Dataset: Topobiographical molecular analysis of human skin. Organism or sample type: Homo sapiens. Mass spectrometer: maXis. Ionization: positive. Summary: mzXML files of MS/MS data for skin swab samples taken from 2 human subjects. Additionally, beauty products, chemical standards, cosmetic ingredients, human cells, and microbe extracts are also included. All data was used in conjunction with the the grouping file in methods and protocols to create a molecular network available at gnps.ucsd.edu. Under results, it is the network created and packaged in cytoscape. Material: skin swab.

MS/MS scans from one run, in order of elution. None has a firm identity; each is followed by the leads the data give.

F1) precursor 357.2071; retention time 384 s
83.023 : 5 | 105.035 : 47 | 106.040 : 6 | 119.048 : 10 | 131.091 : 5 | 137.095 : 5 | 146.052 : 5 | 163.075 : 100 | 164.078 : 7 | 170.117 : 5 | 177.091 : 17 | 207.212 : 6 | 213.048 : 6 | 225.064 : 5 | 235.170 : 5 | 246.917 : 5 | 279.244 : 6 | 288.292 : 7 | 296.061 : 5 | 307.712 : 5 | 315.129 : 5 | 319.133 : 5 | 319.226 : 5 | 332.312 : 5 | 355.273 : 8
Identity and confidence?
C22H29O4+; most likely C22H28O4 as [M+H]+. No structure assigned. Estimated probability 0.72.
Peak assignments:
- 105.035 C7H5O+
- 119.048 C8H7O+
- 137.095 C9H13O+
- 163.075 C10H11O2+
- 177.091 C11H13O2+
- 235.170 C15H23O2+

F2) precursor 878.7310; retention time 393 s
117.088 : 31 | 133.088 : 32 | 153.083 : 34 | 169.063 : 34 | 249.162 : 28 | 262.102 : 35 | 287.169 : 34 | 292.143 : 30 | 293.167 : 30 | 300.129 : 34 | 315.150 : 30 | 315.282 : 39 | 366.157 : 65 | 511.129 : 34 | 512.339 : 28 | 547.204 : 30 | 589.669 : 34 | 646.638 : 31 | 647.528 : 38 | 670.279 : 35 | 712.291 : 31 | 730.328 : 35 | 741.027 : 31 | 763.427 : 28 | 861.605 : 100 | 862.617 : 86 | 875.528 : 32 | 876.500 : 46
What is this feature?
Ion formula probably C56H96NO6+. This scan alone may not settle the call.

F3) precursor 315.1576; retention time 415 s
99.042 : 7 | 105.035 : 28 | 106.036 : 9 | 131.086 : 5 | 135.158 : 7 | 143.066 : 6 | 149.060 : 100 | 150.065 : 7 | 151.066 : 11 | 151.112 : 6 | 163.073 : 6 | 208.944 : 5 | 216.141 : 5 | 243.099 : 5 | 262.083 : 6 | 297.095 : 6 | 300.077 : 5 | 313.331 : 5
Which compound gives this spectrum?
Ion formula probably C17H24NaO4+. Estimated probability 0.54.
Peak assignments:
- 131.086 C10H11+
- 143.066 C5H12NaO3+
- 149.060 C9H9O2+
- 151.112 C10H15O+
Candidates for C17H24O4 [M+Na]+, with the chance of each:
- 2-octanoyloxyethyl benzoate, CCCCCCCC(=O)OCCOC(=O)c1ccccc1 19%
- 2-(2-ethylhexanoyloxy)ethyl benzoate, CCCCC(CC)C(=O)OCCOC(=O)c1ccccc1 5%
- not listed 76%

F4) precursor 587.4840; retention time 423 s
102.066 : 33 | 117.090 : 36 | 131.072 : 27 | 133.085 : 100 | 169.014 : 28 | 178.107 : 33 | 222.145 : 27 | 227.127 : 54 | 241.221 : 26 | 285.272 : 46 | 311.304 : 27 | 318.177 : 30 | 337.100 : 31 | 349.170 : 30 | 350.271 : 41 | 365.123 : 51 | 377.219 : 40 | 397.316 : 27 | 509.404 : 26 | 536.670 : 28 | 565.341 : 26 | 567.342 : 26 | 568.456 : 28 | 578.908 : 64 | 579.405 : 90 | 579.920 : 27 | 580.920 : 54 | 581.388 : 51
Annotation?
Ion formula probably C34H67O7+. This scan alone may not settle the call.

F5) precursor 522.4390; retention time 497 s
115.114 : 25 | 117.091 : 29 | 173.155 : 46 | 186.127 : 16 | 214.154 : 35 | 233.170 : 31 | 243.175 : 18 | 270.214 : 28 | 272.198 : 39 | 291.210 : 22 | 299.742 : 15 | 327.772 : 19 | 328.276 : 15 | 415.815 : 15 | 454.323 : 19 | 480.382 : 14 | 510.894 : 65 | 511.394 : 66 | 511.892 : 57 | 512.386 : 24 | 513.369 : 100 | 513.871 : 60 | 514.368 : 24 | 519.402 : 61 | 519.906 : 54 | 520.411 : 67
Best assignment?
Ion formula probably C28H60NO7+. This scan alone may not settle the call. Much of the strong signal is not assigned to this ion.

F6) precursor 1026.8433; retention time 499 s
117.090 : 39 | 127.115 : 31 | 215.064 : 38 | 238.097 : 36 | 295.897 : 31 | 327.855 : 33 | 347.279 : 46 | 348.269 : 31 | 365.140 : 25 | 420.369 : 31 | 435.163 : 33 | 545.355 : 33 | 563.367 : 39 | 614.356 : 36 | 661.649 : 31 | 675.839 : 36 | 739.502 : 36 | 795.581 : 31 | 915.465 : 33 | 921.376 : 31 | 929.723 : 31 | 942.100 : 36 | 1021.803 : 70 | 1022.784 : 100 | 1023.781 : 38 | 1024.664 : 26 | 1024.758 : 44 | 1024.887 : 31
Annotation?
Ion formula probably C67H112NO6+.

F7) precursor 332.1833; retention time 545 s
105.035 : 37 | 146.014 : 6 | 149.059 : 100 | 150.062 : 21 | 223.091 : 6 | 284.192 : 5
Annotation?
Ion formula probably C19H26NO4+. This scan alone may not settle the call. Estimated probability 0.72.
Peak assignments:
- 105.035 C7H5O+
- 149.059 C9H9O2+

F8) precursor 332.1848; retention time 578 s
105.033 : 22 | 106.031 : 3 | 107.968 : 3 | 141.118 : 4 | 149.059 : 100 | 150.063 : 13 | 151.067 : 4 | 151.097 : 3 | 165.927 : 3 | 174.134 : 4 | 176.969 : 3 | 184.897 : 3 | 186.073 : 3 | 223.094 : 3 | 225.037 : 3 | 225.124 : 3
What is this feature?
Ion formula probably C19H26NO4+. This scan alone may not settle the call. Estimated probability 0.73.
Peak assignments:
- 105.033 C7H5O+
- 149.059 C9H9O2+

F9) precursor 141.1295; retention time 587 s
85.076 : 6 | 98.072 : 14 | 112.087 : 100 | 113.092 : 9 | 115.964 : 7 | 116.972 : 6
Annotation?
Ion formula probably C9H17O+. Estimated probability 0.62.
Candidates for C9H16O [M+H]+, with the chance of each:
- 3-nonen-2-one, CCCCCC=CC(C)=O 10%
- not listed 90%
